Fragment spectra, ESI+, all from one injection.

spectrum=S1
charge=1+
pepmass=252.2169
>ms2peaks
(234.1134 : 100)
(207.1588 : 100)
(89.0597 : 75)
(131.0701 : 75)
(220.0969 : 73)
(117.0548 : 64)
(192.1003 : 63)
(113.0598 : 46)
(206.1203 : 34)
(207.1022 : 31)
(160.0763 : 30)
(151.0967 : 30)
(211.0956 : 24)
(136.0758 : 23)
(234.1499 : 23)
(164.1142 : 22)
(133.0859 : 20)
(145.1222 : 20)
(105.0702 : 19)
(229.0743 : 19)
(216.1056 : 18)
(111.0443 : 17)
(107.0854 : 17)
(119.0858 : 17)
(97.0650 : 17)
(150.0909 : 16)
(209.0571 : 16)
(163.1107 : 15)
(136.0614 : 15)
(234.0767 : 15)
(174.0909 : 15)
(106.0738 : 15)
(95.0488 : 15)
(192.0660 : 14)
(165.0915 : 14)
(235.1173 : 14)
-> Ion formula probably C12H30NO4+. This scan alone may not settle the call. Observed at 5.3 min.

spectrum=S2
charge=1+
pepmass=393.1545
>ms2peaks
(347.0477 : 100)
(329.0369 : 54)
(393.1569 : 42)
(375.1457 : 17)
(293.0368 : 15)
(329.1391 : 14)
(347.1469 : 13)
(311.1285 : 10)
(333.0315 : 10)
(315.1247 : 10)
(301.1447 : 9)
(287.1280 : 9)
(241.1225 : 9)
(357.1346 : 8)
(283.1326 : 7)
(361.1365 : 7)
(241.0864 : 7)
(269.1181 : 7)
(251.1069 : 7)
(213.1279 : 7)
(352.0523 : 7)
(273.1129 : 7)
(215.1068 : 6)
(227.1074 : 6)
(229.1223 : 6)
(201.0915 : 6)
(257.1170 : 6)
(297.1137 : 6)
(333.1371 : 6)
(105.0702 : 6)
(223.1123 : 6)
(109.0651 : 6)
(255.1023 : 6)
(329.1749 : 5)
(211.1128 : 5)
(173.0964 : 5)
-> C20H25O8+; most likely C20H24O8 as [M+H]+. No structure assigned. Much of the strong signal is not assigned to this ion. Observed at 4.9 min.

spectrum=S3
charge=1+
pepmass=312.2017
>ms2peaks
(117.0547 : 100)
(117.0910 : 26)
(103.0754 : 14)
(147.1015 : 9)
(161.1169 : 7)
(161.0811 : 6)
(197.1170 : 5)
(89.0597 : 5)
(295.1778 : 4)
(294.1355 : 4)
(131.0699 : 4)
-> [M+NH4]+ of C13H26O7; a weak lead is CCOC(=O)COCCOCCOCCOCCOC or something close to it. Likely class: Carboxylic acids and derivatives. Observed at 5.0 min.
Structure candidates for C13H26O7 [M+NH4]+, most likely first: 23% CCOCCOCCOCCOCCOCC(=O)OC; 6% CCOC(=O)COCCOCCOCCOCCOC; 71% something else
Peak assignments: 89.0597 = C4H9O2+; 103.0754 = C5H11O2+; 117.0547 = C5H9O3+; 117.0910 = C6H13O2+; 131.0699 = C6H11O3+; 147.1015 = C7H15O3+; 161.0811 = C7H13O4+; 161.1169 = C8H17O3+; 197.1170 = C11H17O3+

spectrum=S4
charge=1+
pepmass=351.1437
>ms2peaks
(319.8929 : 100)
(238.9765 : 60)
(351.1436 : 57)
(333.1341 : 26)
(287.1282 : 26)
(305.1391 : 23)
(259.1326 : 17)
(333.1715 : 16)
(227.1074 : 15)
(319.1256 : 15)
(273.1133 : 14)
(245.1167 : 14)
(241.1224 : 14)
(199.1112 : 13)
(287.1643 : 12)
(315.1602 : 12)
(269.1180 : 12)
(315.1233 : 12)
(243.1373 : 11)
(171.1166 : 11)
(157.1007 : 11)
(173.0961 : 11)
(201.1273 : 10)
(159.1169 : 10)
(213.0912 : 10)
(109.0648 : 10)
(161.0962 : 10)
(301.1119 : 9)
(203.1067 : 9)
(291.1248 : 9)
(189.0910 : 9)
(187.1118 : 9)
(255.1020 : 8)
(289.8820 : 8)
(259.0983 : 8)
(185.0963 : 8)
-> C18H23O7+; most likely C18H22O7 as [M+H]+. No structure assigned. Observed at 5.2 min.
Peak assignments: 109.0648 = C7H9O+; 157.1007 = C12H13+; 159.1169 = C12H15+; 161.0962 = C11H13O+; 171.1166 = C13H15+; 173.0961 = C12H13O+; 185.0963 = C13H13O+; 187.1118 = C13H15O+; 189.0910 = C12H13O2+; 199.1112 = C14H15O+; 201.1273 = C14H17O+; 203.1067 = C13H15O2+; 213.0912 = C14H13O2+; 227.1074 = C15H15O2+; 241.1224 = C16H17O2+; 243.1373 = C16H19O2+; 245.1167 = C15H17O3+; 255.1020 = C16H15O3+ loss of C2H8O4; 259.1326 = C16H19O3+ loss of C2H4O4; 269.1180 = C17H17O3+ loss of CH6O4; 287.1282 = C17H19O4+ loss of CH2O2 + H2O; 305.1391 = C17H21O5+ loss of CH2O2; 315.1233 = C18H19O5+ loss of 2 H2O; 333.1341 = C18H21O6+ loss of H2O; 351.1436 = precursor

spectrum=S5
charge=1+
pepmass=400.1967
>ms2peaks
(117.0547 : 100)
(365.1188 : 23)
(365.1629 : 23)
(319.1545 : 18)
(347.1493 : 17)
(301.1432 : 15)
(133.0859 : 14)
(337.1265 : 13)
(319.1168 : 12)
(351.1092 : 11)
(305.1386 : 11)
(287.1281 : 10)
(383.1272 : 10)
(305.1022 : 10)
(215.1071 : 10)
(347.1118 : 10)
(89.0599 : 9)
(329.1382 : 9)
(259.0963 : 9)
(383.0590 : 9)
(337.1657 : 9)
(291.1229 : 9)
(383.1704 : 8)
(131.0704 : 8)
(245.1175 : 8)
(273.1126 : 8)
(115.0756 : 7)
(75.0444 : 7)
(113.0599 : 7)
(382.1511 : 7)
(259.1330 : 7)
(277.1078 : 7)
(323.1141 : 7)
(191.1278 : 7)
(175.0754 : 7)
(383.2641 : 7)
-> C19H30NO8+; most likely C19H26O8 as [M+NH4]+. No structure assigned. This scan alone may not settle the call. Observed at 5.1 min.
Peak assignments: 75.0444 = C3H7O2+; 89.0599 = C4H9O2+; 113.0599 = C6H9O2+; 115.0756 = C6H11O2+; 117.0547 = C5H9O3+; 131.0704 = C6H11O3+; 133.0859 = C6H13O3+; 175.0754 = C11H11O2+; 191.1278 = C9H19O4+; 215.1071 = C14H15O2+; 259.1330 = C16H19O3+; 273.1126 = C16H17O4+; 287.1281 = C17H19O4+; 291.1229 = C16H19O5+; 301.1432 = C18H21O4+ loss of CH9NO4; 305.1022 = C16H17O6+ loss of C3H13NO2; 305.1386 = C17H21O5+ loss of C2H9NO3; 319.1545 = C18H23O5+ loss of CH7NO3; 329.1382 = C19H21O5+ loss of H9NO3; 337.1657 = C18H25O6+ loss of CH5NO2; 347.1493 = C19H23O6+ loss of 2 H2O + NH3; 383.1704 = C19H27O8+ loss of NH3

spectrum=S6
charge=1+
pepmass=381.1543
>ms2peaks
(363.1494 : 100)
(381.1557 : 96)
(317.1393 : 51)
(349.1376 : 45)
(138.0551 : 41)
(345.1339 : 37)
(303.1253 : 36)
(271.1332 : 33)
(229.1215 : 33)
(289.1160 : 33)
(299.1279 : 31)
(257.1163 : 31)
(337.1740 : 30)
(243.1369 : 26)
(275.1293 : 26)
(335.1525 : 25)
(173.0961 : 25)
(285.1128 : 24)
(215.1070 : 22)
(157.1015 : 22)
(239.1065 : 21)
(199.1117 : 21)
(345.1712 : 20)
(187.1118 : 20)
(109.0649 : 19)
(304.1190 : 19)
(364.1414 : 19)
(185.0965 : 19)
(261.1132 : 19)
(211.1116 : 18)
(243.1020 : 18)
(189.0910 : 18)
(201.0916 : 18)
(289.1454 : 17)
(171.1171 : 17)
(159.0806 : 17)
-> C19H25O8+; most likely C19H24O8 as [M+H]+. No structure assigned. Observed at 5.0 min.
Peak assignments: 109.0649 = C7H9O+; 157.1015 = C12H13+; 159.0806 = C11H11O+; 171.1171 = C13H15+; 173.0961 = C12H13O+; 185.0965 = C13H13O+; 187.1118 = C13H15O+; 189.0910 = C12H13O2+; 199.1117 = C14H15O+; 201.0916 = C13H13O2+; 211.1116 = C15H15O+; 215.1070 = C14H15O2+; 229.1215 = C15H17O2+; 239.1065 = C16H15O2+; 243.1020 = C15H15O3+; 261.1132 = C15H17O4+; 271.1332 = C17H19O3+; 285.1128 = C17H17O4+ loss of C2H8O4; 299.1279 = C18H19O4+ loss of CH6O4; 317.1393 = C18H21O5+ loss of CH2O2 + H2O; 345.1339 = C19H21O6+ loss of 2 H2O; 381.1557 = precursor

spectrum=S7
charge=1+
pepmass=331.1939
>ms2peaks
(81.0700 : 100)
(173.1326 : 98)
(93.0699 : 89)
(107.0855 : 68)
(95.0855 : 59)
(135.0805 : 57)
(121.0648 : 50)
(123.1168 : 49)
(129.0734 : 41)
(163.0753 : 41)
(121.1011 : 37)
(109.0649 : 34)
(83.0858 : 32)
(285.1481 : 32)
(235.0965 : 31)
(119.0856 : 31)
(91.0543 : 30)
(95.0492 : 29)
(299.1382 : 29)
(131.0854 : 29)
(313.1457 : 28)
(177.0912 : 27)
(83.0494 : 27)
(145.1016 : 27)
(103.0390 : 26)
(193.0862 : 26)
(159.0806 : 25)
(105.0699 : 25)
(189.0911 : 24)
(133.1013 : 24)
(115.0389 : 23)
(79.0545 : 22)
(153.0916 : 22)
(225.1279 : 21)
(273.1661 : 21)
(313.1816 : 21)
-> Ranked ion formulas (unconfirmed): C17H31O4S+, score 0.58. If right, neutral C17H30O4S, [M+H]+. If C17H31O4S+: fragments: 177.0912 C11H13O2+, 173.1326 C13H17+, 163.0753 C10H11O2+, 159.0806 C11H11O+, 153.0916 C9H13O2+, 145.1016 C11H13+, 135.0805 C9H11O+, 133.1013 C10H13+, 131.0854 C10H11+, 129.0734 C7H13S+, 123.1168 C9H15+, 121.1011 C9H13+, 121.0648 C8H9O+, 119.0856 C9H11+, 115.0389 C5H7O3+, 109.0649 C7H9O+, 107.0855 C8H11+, 105.0699 C8H9+, 103.0390 C4H7O3+, 95.0855 C7H11+, 95.0492 C6H7O+, 93.0699 C7H9+, 91.0543 C7H7+, 83.0858 C6H11+, 83.0494 C5H7O+, 81.0700 C6H9+, 79.0545 C6H7+. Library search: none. Observed at 5.0 min.

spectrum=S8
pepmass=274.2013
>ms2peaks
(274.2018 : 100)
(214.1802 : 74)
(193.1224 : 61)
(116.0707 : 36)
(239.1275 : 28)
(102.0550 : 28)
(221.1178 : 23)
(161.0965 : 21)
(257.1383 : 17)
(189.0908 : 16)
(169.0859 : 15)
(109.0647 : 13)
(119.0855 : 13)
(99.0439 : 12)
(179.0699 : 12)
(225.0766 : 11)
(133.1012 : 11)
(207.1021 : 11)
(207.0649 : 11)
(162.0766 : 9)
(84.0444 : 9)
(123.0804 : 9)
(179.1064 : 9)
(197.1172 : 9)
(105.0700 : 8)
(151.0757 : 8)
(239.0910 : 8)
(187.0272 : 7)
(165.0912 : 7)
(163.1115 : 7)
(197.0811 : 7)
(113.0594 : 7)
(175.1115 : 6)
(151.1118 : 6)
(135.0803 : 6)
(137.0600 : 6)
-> [M+H]+ of C14H27NO4; a weak lead is CCCCCC(CC)NC(C(=O)O)C(C)OC(C)=O or something close to it. Observed at 5.3 min.
Structure candidates for C14H27NO4 [M+H]+, most likely first: 13% CCCCCC(CC)NC(C(=O)O)C(C)OC(C)=O; 4% 3-[2-carboxyethyl(octyl)amino]propanoic acid, CCCCCCCCN(CCC(=O)O)CCC(=O)O; 83% something else
Peak assignments: 84.0444 = C4H6NO+; 99.0439 = C5H7O2+; 102.0550 = C4H8NO2+; 105.0700 = C8H9+; 109.0647 = C7H9O+; 113.0594 = C6H9O2+; 116.0707 = C5H10NO2+; 119.0855 = C9H11+; 123.0804 = C8H11O+; 133.1012 = C10H13+; 135.0803 = C9H11O+; 137.0600 = C8H9O2+; 161.0965 = C11H13O+; 162.0766 = C6H12NO4+; 163.1115 = C11H15O+; 175.1115 = C12H15O+ loss of C2H13NO3; 179.1064 = C11H15O2+ loss of C3H13NO2; 193.1224 = C12H17O2+ loss of C2H11NO2; 197.1172 = C11H17O3+ loss of C3H11NO; 214.1802 = C12H24NO2+ loss of C2H4O2; 274.2018 = precursor

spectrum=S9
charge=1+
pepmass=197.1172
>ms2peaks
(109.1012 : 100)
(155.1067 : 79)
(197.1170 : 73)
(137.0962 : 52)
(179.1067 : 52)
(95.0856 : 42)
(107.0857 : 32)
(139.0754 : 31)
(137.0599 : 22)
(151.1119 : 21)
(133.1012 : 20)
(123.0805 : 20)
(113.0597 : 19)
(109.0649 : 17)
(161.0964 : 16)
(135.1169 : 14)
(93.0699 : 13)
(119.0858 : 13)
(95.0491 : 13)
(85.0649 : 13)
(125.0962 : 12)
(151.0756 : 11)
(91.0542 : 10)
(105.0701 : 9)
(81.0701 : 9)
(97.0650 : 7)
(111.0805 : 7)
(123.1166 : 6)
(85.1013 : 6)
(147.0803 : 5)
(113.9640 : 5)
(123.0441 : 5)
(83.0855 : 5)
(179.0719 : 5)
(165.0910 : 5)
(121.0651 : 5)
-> Tentatively Loliolide, CC1(C)CC(O)CC2(C)OC(=O)C=C12 (C11H16O3, [M+H]+). Observed at 5.3 min.
Structure candidates for C11H16O3 [M+H]+, most likely first: 54% Loliolide, CC1(C)CC(O)CC2(C)OC(=O)C=C12; 3% 2-acetyl-4,4,6-trimethylcyclohexane-1,3-dione, CC(=O)C1C(=O)C(C)CC(C)(C)C1=O; 43% something else
Peak assignments: 81.0701 = C6H9+; 83.0855 = C6H11+; 85.0649 = C5H9O+; 85.1013 = C6H13+; 91.0542 = C7H7+; 93.0699 = C7H9+; 95.0491 = C6H7O+; 95.0856 = C7H11+; 97.0650 = C6H9O+; 105.0701 = C8H9+ loss of C3H8O3; 107.0857 = C8H11+ loss of C3H6O3; 109.0649 = C7H9O+ loss of C4H8O2; 109.1012 = C8H13+ loss of C3H4O3; 111.0805 = C7H11O+ loss of C4H6O2; 113.0597 = C6H9O2+ loss of C5H8O; 119.0858 = C9H11+ loss of C2H6O3; 121.0651 = C8H9O+ loss of C3H8O2; 123.0441 = C7H7O2+ loss of C4H10O; 123.0805 = C8H11O+ loss of C3H6O2; 123.1166 = C9H15+ loss of C2H2O3; 125.0962 = C8H13O+ loss of C3H4O2; 133.1012 = C10H13+ loss of CH2O2 + H2O; 135.1169 = C10H15+ loss of CH2O3; 137.0599 = C8H9O2+ loss of C3H8O; 137.0962 = C9H13O+ loss of C2H4O2; 139.0754 = C8H11O2+ loss of C3H6O; 147.0803 = C10H11O+ loss of CH6O2; 151.0756 = C9H11O2+ loss of C2H6O; 151.1119 = C10H15O+ loss of CH2O2; 155.1067 = C9H15O2+ loss of C2H2O; 161.0964 = C11H13O+ loss of 2 H2O; 165.0910 = C10H13O2+ loss of CH4O; 179.1067 = C11H15O2+ loss of H2O; 197.1170 = precursor

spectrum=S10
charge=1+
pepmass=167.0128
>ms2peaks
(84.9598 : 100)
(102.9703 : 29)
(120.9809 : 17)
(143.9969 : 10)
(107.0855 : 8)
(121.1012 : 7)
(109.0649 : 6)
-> Likely inorganic or metal-containing ion. Observed at 5.1 min.

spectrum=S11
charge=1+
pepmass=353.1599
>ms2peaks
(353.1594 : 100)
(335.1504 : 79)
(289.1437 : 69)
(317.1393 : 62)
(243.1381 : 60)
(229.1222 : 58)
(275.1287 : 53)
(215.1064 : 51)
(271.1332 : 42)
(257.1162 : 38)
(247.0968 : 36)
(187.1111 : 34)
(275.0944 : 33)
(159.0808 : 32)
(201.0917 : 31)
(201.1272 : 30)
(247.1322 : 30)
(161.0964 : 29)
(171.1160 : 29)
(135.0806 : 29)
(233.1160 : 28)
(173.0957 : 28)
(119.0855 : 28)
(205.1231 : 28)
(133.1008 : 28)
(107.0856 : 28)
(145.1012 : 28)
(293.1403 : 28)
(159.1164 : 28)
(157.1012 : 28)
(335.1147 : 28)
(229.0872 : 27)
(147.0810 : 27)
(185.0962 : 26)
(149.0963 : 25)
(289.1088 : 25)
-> C18H25O7+; most likely C18H24O7 as [M+H]+. No structure assigned. Observed at 5.4 min.
Peak assignments: 107.0856 = C8H11+; 119.0855 = C9H11+; 133.1008 = C10H13+; 135.0806 = C9H11O+; 145.1012 = C11H13+; 147.0810 = C10H11O+; 149.0963 = C10H13O+; 157.1012 = C12H13+; 159.0808 = C11H11O+; 159.1164 = C12H15+; 161.0964 = C11H13O+; 171.1160 = C13H15+; 173.0957 = C12H13O+; 185.0962 = C13H13O+; 187.1111 = C13H15O+; 201.0917 = C13H13O2+; 201.1272 = C14H17O+; 205.1231 = C13H17O2+; 215.1064 = C14H15O2+; 229.1222 = C15H17O2+; 243.1381 = C16H19O2+; 247.0968 = C14H15O4+; 247.1322 = C15H19O3+; 271.1332 = C17H19O3+ loss of CH6O4; 275.1287 = C16H19O4+ loss of C2H6O3; 289.1437 = C17H21O4+ loss of CH2O2 + H2O; 317.1393 = C18H21O5+ loss of 2 H2O; 353.1594 = precursor

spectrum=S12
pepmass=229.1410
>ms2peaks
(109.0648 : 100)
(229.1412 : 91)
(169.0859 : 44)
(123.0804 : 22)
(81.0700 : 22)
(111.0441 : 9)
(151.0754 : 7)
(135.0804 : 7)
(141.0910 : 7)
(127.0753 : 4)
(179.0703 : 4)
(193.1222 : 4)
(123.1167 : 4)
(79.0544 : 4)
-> [M+Na]+ of C10H22O4; a weak lead is Triethylene glycol monobutyl ether, CCCCOCCOCCOCCO or something close to it. Likely class: Organooxygen compounds. This ion alone may not settle the call. Observed at 5.3 min.
Peak assignments: 79.0544 = C6H7+; 81.0700 = C6H9+; 109.0648 = C7H9O+; 123.0804 = C8H11O+; 123.1167 = C9H15+; 127.0753 = C7H11O2+; 141.0910 = C8H13O2+ loss of C2H9NaO2; 229.1412 = precursor

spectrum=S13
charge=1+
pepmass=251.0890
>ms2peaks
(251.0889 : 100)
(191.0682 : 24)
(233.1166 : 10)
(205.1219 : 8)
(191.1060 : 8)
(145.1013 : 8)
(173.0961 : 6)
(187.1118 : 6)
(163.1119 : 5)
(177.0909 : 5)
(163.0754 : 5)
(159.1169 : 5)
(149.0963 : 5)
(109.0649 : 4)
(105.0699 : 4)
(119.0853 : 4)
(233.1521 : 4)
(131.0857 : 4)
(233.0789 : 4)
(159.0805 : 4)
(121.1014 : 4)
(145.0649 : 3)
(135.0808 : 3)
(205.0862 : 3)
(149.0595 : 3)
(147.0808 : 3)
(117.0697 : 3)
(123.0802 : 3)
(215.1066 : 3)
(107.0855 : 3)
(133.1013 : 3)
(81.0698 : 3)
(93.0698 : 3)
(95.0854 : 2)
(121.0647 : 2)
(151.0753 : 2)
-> C11H16NaO5+; most likely C11H16O5 as [M+Na]+. No structure assigned. Observed at 5.1 min.
Peak assignments: 81.0698 = C6H9+; 93.0698 = C7H9+; 95.0854 = C7H11+; 105.0699 = C8H9+; 107.0855 = C8H11+; 109.0649 = C7H9O+; 117.0697 = C9H9+; 119.0853 = C9H11+; 121.0647 = C8H9O+; 121.1014 = C9H13+; 123.0802 = C8H11O+; 131.0857 = C10H11+; 133.1013 = C10H13+; 135.0808 = C9H11O+; 145.0649 = C10H9O+; 147.0808 = C10H11O+; 149.0595 = C9H9O2+; 149.0963 = C10H13O+; 151.0753 = C9H11O2+; 159.0805 = C11H11O+ loss of H5NaO4; 163.0754 = C10H11O2+ loss of CH5NaO3; 177.0909 = C11H13O2+ loss of H3NaO3; 191.0682 = C9H12NaO3+ loss of C2H4O2; 233.0789 = C11H14NaO4+ loss of H2O; 251.0889 = precursor

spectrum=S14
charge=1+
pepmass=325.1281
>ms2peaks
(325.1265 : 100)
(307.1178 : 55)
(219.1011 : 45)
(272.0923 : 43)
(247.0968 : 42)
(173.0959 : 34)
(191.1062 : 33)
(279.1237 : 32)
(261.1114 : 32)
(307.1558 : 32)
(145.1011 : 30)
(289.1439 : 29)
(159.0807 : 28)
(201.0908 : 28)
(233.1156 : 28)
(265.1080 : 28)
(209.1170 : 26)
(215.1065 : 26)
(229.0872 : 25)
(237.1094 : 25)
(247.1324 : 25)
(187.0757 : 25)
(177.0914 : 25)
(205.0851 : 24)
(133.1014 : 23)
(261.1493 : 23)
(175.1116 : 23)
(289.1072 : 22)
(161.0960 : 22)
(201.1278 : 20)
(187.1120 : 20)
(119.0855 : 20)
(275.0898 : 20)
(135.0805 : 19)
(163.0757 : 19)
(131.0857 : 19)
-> C16H21O7+; most likely C16H20O7 as [M+H]+. No structure assigned. Observed at 5.1 min.
Peak assignments: 119.0855 = C9H11+; 131.0857 = C10H11+; 133.1014 = C10H13+; 135.0805 = C9H11O+; 145.1011 = C11H13+; 159.0807 = C11H11O+; 161.0960 = C11H13O+; 163.0757 = C10H11O2+; 173.0959 = C12H13O+; 175.1116 = C12H15O+; 177.0914 = C11H13O2+; 187.0757 = C12H11O2+; 187.1120 = C13H15O+; 191.1062 = C12H15O2+; 201.0908 = C13H13O2+; 201.1278 = C14H17O+; 205.0851 = C12H13O3+; 209.1170 = C12H17O3+; 215.1065 = C14H15O2+; 219.1011 = C13H15O3+; 247.0968 = C14H15O4+ loss of C2H6O3; 247.1324 = C15H19O3+ loss of CH2O4; 261.1114 = C15H17O4+ loss of CH2O2 + H2O; 265.1080 = C14H17O5+ loss of C2H4O2; 279.1237 = C15H19O5+ loss of CH2O2; 289.1072 = C16H17O5+ loss of 2 H2O; 307.1178 = C16H19O6+ loss of H2O; 325.1265 = precursor

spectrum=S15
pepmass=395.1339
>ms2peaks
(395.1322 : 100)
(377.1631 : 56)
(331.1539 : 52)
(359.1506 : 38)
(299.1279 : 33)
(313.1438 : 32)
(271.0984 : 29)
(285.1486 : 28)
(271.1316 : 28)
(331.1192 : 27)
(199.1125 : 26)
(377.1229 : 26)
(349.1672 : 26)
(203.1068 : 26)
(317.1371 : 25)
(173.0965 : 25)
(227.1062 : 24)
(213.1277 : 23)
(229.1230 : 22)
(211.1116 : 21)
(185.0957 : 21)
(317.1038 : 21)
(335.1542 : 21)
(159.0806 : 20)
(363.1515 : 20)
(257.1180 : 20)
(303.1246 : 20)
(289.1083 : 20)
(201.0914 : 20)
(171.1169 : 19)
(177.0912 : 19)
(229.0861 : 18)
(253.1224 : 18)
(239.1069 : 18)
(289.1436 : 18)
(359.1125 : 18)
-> C19H23O9+; most likely C19H22O9 as [M+H]+. No structure assigned. Observed at 5.1 min.
Peak assignments: 159.0806 = C11H11O+; 171.1169 = C13H15+; 173.0965 = C12H13O+; 177.0912 = C11H13O2+; 185.0957 = C13H13O+; 199.1125 = C14H15O+; 201.0914 = C13H13O2+; 203.1068 = C13H15O2+; 211.1116 = C15H15O+; 213.1277 = C15H17O+; 227.1062 = C15H15O2+; 229.0861 = C14H13O3+; 229.1230 = C15H17O2+; 239.1069 = C16H15O2+; 253.1224 = C17H17O2+; 257.1180 = C16H17O3+; 289.1436 = C17H21O4+; 299.1279 = C18H19O4+ loss of CH4O5; 359.1125 = C19H19O7+ loss of 2 H2O; 377.1229 = C19H21O8+ loss of H2O; 395.1322 = precursor

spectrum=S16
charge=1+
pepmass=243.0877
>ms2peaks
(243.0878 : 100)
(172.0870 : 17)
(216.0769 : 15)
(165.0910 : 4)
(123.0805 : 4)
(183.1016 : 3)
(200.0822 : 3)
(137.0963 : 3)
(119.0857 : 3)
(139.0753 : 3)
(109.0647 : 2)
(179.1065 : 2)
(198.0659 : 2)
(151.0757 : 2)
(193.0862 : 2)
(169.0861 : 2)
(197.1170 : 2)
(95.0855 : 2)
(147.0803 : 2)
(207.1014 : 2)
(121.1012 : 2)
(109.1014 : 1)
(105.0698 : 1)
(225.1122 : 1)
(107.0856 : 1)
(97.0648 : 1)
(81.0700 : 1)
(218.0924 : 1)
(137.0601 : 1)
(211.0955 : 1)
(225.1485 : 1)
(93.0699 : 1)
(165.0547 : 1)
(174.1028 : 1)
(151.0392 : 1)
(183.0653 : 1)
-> [M+H]+ of C12H10N4O2; probably lumichrome, Cc1cc2nc3[nH]c(=O)[nH]c(=O)c3nc2cc1C or a near isomer. Observed at 5.3 min.
Peak assignments: 105.0698 = C8H9+; 119.0857 = C9H11+; 137.0601 = C8H9O2+; 147.0803 = C10H11O+ loss of C2N4O; 172.0870 = C10H10N3+ loss of C2HNO2; 198.0659 = C11H8N3O+ loss of CH3NO; 200.0822 = C11H10N3O+ loss of HNCO; 216.0769 = C11H10N3O2+ loss of HCN; 243.0878 = precursor

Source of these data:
Source given for the study: environmental samples
Acquired on: Q Exactive
Sample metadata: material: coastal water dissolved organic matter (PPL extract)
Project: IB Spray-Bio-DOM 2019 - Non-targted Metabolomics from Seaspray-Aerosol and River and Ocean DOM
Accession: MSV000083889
